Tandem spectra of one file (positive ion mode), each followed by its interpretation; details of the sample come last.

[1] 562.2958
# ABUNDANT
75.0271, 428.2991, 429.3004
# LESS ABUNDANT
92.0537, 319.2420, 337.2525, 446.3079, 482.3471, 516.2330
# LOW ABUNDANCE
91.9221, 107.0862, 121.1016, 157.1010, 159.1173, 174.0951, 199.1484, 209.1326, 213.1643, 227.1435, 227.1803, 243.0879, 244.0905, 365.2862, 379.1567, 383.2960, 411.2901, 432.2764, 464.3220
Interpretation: Mass differences fit H3PO4 to 464.3220. Low-mass fragments fit 157.1010 C12H13+, 121.1016 C9H13+, 107.0862 C8H11+. No confident formula. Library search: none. RT = 410 s

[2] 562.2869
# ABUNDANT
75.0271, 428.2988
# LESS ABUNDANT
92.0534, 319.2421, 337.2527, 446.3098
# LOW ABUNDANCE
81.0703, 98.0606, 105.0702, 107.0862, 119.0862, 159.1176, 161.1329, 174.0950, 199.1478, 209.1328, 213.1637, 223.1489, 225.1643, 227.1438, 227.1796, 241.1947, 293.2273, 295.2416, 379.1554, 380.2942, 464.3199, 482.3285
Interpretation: C27H48NO7S2+; most likely C27H47NO7S2 as [M+H]+. No structure assigned. Likely class: Steroids and steroid derivatives. Confidence 0.87. RT = 407 s.
Structure candidates for C27H47NO7S2 [M+H]+, most likely first: 15% CSCCNC(=O)CCC(C)C1CCC2C3C(O)CC4CC(OS(=O)(=O)O)CCC4(C)C3CC(O)C12C (in silico); 4% CSCCNC(=O)CCC(C)C1CCC2C3C(OS(=O)(=O)O)CC4CC(O)CCC4(C)C3CC(O)C12C (in silico); 81% none of these
Peak formulas, by exact mass: 464.3199 C27H46NO3S+ (H2O4S lost); 337.2527 C24H33O+; 319.2421 C24H31+; 227.1796 C17H23+; 227.1438 C16H19O+; 225.1643 C17H21+; 213.1637 C16H21+; 209.1328 C16H17+; 174.0950 C8H16NOS+; 159.1176 C12H15+; 92.0534 C3H10NS+; 75.0271 C3H7S+

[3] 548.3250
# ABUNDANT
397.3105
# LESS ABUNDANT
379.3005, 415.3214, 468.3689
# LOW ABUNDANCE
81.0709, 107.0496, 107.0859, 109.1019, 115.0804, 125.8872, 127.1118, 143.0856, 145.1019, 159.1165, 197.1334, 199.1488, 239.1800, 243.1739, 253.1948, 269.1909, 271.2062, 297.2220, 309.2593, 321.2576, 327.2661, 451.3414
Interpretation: Ion formula C27H50NO8S+; adduct and structure open. RT = 395 s

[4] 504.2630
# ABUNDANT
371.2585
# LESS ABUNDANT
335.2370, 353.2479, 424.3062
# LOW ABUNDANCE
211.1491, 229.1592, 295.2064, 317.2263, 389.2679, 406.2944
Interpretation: Tentative composition C24H42NO8S+. RT = 384 s

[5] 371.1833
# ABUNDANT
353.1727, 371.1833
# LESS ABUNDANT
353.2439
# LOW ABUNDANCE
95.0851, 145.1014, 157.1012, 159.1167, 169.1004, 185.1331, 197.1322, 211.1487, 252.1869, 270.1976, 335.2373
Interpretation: Tentative composition C20H28NaO5+. Confidence 0.53. RT = 363 s.
Peak formulas, by exact mass: 371.1833 precursor; 353.1727 C20H26NaO4+ (H2O lost); 211.1487 C16H19+; 157.1012 C12H13+

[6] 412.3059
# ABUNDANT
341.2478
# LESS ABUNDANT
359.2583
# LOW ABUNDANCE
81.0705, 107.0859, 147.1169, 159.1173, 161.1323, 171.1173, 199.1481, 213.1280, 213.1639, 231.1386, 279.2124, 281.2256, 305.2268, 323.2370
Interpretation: [M+NH4]+ of C23H38O5; best candidate, uncertain: Norcholic acid, CC(CC(=O)O)C1CCC2C3C(O)CC4CC(O)CCC4(C)C3CC(O)C12C. Likely class: Steroids and steroid derivatives. Confidence 0.53. RT = 418 s.
Structure candidates for C23H38O5 [M+NH4]+, most likely first: 53% Norcholic acid, CC(CC(=O)O)C1CCC2C3C(O)CC4CC(O)CCC4(C)C3CC(O)C12C; 8% CC(CCC(=O)O)C1CCC2C1C(O)CC1C2C(O)CC2CC(O)CCC21C; 5% CC(CCC(=O)O)C1CCC2C3C(O)CC4CC(O)CCC4C3CC(O)C12C; 4% Noravicholic acid, CC(CC(=O)O)C1C(O)CC2C3C(O)CC4CC(O)CCC4(C)C3CCC21C; 4% CC(CCC(=O)O)C1C(O)CC2C1CCC1C2C(O)CC2CC(O)CCC21C; 26% none of these
Peak formulas, by exact mass: 359.2583 C23H35O3+ (2 H2O + NH3 lost); 341.2478 C23H33O2+ (H9NO3 lost); 323.2370 C23H31O+ (H11NO4 lost); 213.1639 C16H21+; 213.1280 C15H17O+

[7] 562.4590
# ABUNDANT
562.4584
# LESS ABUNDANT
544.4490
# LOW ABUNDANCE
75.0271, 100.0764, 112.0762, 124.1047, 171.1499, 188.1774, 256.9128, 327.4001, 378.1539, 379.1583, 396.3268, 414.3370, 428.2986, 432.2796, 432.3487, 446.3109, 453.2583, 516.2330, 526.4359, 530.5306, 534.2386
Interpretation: Likely N-acetyl-spermidine-CDCA, CC(=O)NCCCCNCCCNC(=O)CCC(C)C1CCC2C3C(O)CC4CC(O)CCC4(C)C3CCC12C or a close isomer (C33H59N3O4, [M+H]+). Likely class: Steroids and steroid derivatives. A better scan would help confirm this. Confidence 0.79. RT = 416 s.
Structure candidates for C33H59N3O4 [M+H]+, most likely first: 26% CC(=O)NCCCCNCCCNC(=O)CCC(C)C1CCC2C3CCC4CC(O)CCC4(C)C3CC(O)C12C; 11% CC(=O)NCCCCNCCCNC(=O)CCC(C)C1CCC2C3CC(O)C4CC(O)CCC4(C)C3CCC12C; 4% N-acetyl-spermidine-CDCA, CC(=O)NCCCCNCCCNC(=O)CCC(C)C1CCC2C3C(O)CC4CC(O)CCC4(C)C3CCC12C; 4% CC(=O)NCCCNCCCCNC(=O)CCC(C)C1CCC2C3CCC4CC(O)CCC4(C)C3CC(O)C12C (in silico); 55% none of these
Peak formulas, by exact mass: 562.4584 precursor; 544.4490 C33H58N3O3+ (H2O lost); 432.3487 C27H46NO3+; 414.3370 C27H44NO2+; 171.1499 C9H19N2O+; 112.0762 C6H10NO+; 100.0764 C5H10NO+

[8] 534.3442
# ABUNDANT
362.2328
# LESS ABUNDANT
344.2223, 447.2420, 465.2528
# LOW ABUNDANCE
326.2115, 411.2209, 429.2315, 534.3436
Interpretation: No confident formula. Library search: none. RT = 413 s

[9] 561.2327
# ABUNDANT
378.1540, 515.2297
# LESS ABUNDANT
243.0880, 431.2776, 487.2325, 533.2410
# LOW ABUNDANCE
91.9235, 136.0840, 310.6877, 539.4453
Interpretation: Mass differences fit CO to 533.2410, CH2O2 to 515.2297, C2H2O3 to 487.2325. No confident formula. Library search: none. RT = 411 s

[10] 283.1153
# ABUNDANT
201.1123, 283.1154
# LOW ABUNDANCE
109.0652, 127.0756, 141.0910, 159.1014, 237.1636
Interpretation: Tentative composition C12H20NaO6+. Confidence 0.76. RT = 364 s.
Structure candidates for C12H20O6 [M+Na]+, most likely first: 10% COC1(C)CC(OC(C)=O)OC(C)C1OC(C)=O; 7% 2,2-bis(acetyloxymethyl)butyl acetate, CCC(COC(C)=O)(COC(C)=O)COC(C)=O; 83% none of these
Peak formulas, by exact mass: 283.1154 precursor; 201.1123 C10H17O4+ (C2H3NaO2 lost); 141.0910 C8H13O2+; 127.0756 C7H11O2+

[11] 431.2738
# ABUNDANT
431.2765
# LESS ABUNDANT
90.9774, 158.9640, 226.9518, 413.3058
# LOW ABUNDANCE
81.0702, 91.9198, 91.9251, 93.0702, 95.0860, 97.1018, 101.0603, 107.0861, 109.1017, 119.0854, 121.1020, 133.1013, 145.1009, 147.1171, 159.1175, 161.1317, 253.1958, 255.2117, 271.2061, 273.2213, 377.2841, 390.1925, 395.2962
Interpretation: Low-mass fragments fit 159.1175 C12H15+, 147.1171 C11H15+, 133.1013 C10H13+, 121.1020 C9H13+, 119.0854 C9H11+, 109.1017 C8H13+, 107.0861 C8H11+, 101.0603 C5H9O2+, 97.1018 C7H13+, 95.0860 C7H11+, 93.0702 C7H9+, 81.0702 C6H9+. No confident formula. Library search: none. RT = 416 s

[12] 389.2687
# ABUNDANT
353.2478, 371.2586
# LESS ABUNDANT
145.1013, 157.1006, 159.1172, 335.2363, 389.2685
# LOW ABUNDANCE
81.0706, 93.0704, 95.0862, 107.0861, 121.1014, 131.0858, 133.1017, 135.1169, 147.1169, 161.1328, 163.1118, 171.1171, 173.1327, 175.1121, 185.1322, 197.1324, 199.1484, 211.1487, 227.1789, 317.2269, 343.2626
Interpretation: Likely CC(CCC(=O)O)C1CCC2C3C(O)C(O)C4CC(O)CCC4(C)C3CC(O)C12C or a close isomer (C24H40O6, [M+H-2H2O]+). Likely class: Steroids and steroid derivatives. Confidence 0.82. RT = 396 s.
Structure candidates, most likely first: 11% 3beta,7alpha,12alpha-Trihydroxychol-5-en-24-oic Acid, CC(CCC(=O)O)C1CCC2C3C(O)C=C4CC(O)CCC4(C)C3CC(O)C12C as [M+H-H2O]+; 5% CC(CCC(=O)O)C1CCC2C3C(O)C(O)C4CC(O)CCC4(C)C3CC(O)C12C as [M+H-2H2O]+; 4% CC(CCC(=O)O)C1CCC2C3C(=O)C(O)C4CC(O)CCC4(C)C3CCC12C as [M+H-H2O]+; 80% none of these
Peak formulas, by exact mass: 389.2685 precursor; 371.2586 C24H35O3+ (H2O lost); 353.2478 C24H33O2+ (2 H2O lost); 317.2269 C24H29+ (H8O4 lost); 211.1487 C16H19+; 199.1484 C15H19+; 197.1324 C15H17+; 185.1322 C14H17+; 175.1121 C12H15O+; 173.1327 C13H17+; 171.1171 C13H15+; 163.1118 C11H15O+; 161.1328 C12H17+; 159.1172 C12H15+; 147.1169 C11H15+; 145.1013 C11H13+; 135.1169 C10H15+; 133.1017 C10H13+; 131.0858 C10H11+; 121.1014 C9H13+; 107.0861 C8H11+; 95.0862 C7H11+; 93.0704 C7H9+; 81.0706 C6H9+

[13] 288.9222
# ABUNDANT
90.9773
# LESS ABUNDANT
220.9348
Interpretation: Likely inorganic or metal-containing ion. Confidence 0.65. RT = 405 s

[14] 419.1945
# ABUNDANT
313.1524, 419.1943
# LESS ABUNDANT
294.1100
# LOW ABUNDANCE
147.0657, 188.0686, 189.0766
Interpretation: Tentative composition C23H28N2NaO4+. Confidence 0.64. RT = 411 s.
Peak formulas, by exact mass: 419.1943 precursor; 313.1524 C16H22N2NaO3+; 294.1100 C16H17NNaO3+; 188.0686 C9H11NNaO2+

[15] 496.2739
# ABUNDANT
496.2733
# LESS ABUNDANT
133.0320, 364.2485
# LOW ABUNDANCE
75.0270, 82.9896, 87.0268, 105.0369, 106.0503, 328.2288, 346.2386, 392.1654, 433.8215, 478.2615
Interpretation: Candidate ion formulas, none certain: C26H42NO6S+ 0.63. Assuming C26H42NO6S+: assigned ions: 364.2485 C21H34NO4+, 346.2386 C21H32NO3+, 133.0320 C5H9O2S+, 106.0503 C3H8NO3+, 87.0268 C4H7S+. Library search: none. RT = 392 s

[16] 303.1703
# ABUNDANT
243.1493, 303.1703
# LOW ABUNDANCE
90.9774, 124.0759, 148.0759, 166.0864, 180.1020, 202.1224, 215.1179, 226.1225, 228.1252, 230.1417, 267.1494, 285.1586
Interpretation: Tentatively CCC1=C(C)C(=O)NC1=Cc1[nH]c(C)c(CCC(=O)O)c1C or a related isomer (C17H22N2O3, [M+H]+). Likely class: Tetrapyrroles and derivatives. Confidence 0.52. RT = 417 s.
Structure candidates for C17H22N2O3 [M+H]+, most likely first: 29% CCC1=C(C)C(=O)NC1=Cc1[nH]c(C)c(CCC(=O)O)c1C; 5% CCC1=C(CC)C(=Cc2[nH]cc(CCC(=O)O)c2C)NC1=O; 4% CCC1=C(C)C(=O)NC1=Cc1cc(C)c(CCCC(=O)O)[nH]1; 62% none of these
Peak formulas, by exact mass: 303.1703 precursor; 243.1493 C15H19N2O+ (C2H4O2 lost); 180.1020 C10H14NO2+; 166.0864 C9H12NO2+; 148.0759 C9H10NO+; 124.0759 C7H10NO+

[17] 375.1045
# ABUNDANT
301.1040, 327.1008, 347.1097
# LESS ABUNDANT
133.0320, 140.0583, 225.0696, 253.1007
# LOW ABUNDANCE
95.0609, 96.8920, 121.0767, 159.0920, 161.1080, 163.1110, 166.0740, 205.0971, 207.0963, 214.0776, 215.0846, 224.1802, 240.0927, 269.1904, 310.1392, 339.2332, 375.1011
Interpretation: C15H23N2O5S2+; most likely C15H22N2O5S2 as [M+H]+. No structure assigned. Likely class: Carboxylic acids and derivatives. Confidence 0.80. RT = 361 s.
Peak formulas, by exact mass: 375.1011 precursor; 347.1097 C14H23N2O4S2+ (CO lost); 327.1008 C14H19N2O5S+ (CH4S lost); 301.1040 C13H21N2O2S2+ (C2H2O3 lost); 253.1007 C12H17N2O2S+; 225.0696 C10H13N2O2S+; 214.0776 C9H14N2O2S+•; 205.0971 C11H13N2O2+; 159.0920 C10H11N2+; 140.0583 C6H8N2O2+•; 133.0320 C5H9O2S+

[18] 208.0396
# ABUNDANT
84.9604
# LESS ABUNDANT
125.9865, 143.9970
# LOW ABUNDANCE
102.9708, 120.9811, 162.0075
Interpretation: Reads as calcium adduct ion (CaC7H10N3O2+). Confidence 0.80. RT = 407 s

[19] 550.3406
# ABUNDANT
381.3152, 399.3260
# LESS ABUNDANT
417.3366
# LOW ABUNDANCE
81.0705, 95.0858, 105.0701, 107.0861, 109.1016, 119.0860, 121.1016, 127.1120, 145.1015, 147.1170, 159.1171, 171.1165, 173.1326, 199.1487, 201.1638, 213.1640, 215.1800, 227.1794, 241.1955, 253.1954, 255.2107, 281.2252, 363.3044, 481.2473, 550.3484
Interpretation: C27H52NO8S+; most likely C27H48O8S as [M+NH4]+. No structure assigned. RT = 403 s

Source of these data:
Organism: Mus musculus
MS platform: Q Exactive
Run details: treatment: normal chow diet (control); method: C18 reverse phase, positive ESI, Q Exactive; time: day 75; health: healthy; extract: methanol-water (4:1); material: feces
Study: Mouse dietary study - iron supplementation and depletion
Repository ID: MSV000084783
